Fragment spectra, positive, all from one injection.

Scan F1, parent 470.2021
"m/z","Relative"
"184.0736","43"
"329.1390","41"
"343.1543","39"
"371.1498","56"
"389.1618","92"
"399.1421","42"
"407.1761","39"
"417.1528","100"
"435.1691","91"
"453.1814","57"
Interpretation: Formula: undetermined. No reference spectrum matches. tR 294 s.

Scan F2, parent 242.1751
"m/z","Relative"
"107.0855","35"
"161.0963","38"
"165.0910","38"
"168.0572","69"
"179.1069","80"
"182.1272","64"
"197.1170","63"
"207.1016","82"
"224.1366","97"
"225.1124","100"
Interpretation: Losses from the precursor: C2H7N to 197.1170. Fragments: 197.1170 C11H17O3+, 179.1069 C11H15O2+. Tentative composition C13H24NO3+. tR 295 s.

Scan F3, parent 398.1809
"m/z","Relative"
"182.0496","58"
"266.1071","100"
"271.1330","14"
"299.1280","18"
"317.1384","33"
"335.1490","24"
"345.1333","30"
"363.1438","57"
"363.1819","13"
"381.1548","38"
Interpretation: Losses from the precursor: NH3 to 381.1548, H2O + NH3 to 363.1438. Peaks explained: 381.1548 C19H25O8+, 363.1438 C19H23O7+, 317.1384 C18H21O5+. Likely formula C19H24O8 ([M+NH4]+, ion C19H28NO8+). (p = 0.98). tR 296 s.

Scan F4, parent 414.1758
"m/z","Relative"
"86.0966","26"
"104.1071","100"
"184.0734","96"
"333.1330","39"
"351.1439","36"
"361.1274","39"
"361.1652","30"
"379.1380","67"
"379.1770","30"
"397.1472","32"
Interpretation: Losses from the precursor: H2O + NH3 to 379.1380. By mass alone: 104.1071 C5H14NO+, 86.0966 C5H12N+. Possible markers: 104.1071 (choline). Formula: undetermined. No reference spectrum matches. tR 297 s.

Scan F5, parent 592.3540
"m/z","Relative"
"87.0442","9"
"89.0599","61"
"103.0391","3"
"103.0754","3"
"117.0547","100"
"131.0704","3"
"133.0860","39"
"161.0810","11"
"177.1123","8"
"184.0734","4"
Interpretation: Peaks explained: 177.1123 C8H17O4+, 161.0810 C7H13O4+, 133.0860 C6H13O3+, 117.0547 C5H9O3+, 89.0599 C4H9O2+, 87.0442 C4H7O2+. [M+NH4]+ of C25H50O14, probably COC(=O)COCCOCCOCCOCCOCCOCCOCCOCCOCCOCCOCCO. Class: Carboxylic acids and derivatives. (p = 0.74). tR 297 s.
Candidates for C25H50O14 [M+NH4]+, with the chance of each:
COC(=O)COCCOCCOCCOCCOCCOCCOCCOCCOCCOCCOCCO: 0.74
none of these: 0.26

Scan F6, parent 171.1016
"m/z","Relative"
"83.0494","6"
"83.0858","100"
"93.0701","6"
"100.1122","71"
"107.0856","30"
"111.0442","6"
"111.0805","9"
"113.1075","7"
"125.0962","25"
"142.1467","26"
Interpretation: Losses from the precursor: CH2O2 to 125.0962, CH2O2 + H2O to 107.0856. Likely formula C9H14O3 ([M+H]+, ion C9H15O3+). (p = 0.73). tR 298 s.

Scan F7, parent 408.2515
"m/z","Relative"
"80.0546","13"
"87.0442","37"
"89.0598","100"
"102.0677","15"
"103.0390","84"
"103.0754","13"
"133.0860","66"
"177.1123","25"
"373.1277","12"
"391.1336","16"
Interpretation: By mass alone: 133.0860 C6H13O3+, 103.0754 C5H11O2+, 103.0390 C4H7O3+, 89.0598 C4H9O2+, 87.0442 C4H7O2+. Possible markers: 133.0860 (polyethylene glycol unit), 89.0598 (polyethylene glycol unit). Ranked ion formulas (unconfirmed): C19H39NO6P+ 0.16. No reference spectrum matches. tR 298 s.

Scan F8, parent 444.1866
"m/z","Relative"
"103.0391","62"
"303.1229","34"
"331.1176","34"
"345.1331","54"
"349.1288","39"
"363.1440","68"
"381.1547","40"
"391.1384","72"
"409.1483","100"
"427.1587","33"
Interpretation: Likely formula C20H26O10 ([M+NH4]+, ion C20H30NO10+). (p = 0.96). tR 299 s.

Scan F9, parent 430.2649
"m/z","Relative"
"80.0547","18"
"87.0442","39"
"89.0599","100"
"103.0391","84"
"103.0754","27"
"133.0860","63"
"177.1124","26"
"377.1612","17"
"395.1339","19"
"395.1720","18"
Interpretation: Likely formula C18H36O10 ([M+NH4]+, ion C18H40NO10+). (p = 0.78). tR 305 s.
Candidates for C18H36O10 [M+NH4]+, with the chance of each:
CCOC(=O)COCCOCCOCCOCCOCCOCCOCCO: 0.06
COC(=O)CCOCCOCCOCCOCCOCCOCCOCCO: 0.06
none of these: 0.88

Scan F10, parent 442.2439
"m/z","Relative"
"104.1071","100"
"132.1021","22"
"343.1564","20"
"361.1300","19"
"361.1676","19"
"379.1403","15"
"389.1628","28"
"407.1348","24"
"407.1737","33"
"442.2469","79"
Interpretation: By mass alone: 132.1021 C6H14NO2+, 104.1071 C5H14NO+. Possible markers: 104.1071 (choline). Formula: undetermined. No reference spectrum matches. tR 306 s.

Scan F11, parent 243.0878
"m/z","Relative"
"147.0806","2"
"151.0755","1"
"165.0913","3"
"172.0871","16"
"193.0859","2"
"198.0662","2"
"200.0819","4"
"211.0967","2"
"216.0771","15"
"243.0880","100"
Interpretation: Losses from the precursor: HCN to 216.0771, HNCO to 200.0819, CH3NO to 198.0662. Fragments: 216.0771 C11H10N3O2+, 200.0819 C11H10N3O+, 198.0662 C11H8N3O+, 172.0871 C10H10N3+. [M+H]+ of C12H10N4O2; probably lumichrome, Cc1cc2nc3[nH]c(=O)[nH]c(=O)c3nc2cc1C or a near isomer. Class: Pteridines and derivatives. (p = 0.89). tR 308 s.

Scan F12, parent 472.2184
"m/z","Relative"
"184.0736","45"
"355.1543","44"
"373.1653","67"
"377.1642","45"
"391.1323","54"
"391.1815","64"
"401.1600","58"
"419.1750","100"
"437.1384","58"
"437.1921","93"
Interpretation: Formula: undetermined. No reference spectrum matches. tR 313 s.

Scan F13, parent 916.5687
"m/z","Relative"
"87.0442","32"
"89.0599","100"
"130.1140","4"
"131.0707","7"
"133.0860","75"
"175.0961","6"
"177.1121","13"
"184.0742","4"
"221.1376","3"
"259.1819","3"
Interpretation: [M+NH4]+ of C40H82O21, probably OCCOCCOCCOCCOCCOCCOCCOCCOCCOCCOCCOCCOCCOCCOCCOCCOCCOCCOCCOCCO. Class: Organooxygen compounds. (p = 0.77). tR 315 s.
Candidates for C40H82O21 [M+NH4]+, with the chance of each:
OCCOCCOCCOCCOCCOCCOCCOCCOCCOCCOCCOCCOCCOCCOCCOCCOCCOCCOCCOCCO: 0.77
none of these: 0.23

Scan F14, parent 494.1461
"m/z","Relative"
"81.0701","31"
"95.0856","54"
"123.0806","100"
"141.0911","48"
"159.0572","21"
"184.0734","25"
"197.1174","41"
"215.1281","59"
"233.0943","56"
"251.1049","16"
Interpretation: By mass alone: 141.0911 C8H13O2+, 123.0806 C8H11O+, 95.0856 C7H11+, 81.0701 C6H9+. Formula: undetermined. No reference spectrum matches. tR 318 s.

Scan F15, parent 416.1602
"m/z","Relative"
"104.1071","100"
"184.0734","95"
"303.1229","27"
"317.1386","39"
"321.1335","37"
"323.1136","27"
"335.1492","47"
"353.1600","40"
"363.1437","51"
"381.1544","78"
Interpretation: Reads as metal adduct ion. (p = 0.58). tR 322 s.

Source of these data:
Source given for the study: Ocean Environmental Samples
MS platform: Q Exactive
Run details: method: Q Exactive
Dataset: 220420 EcoHABMBARI0421 EnvMetabOrbi
Accession: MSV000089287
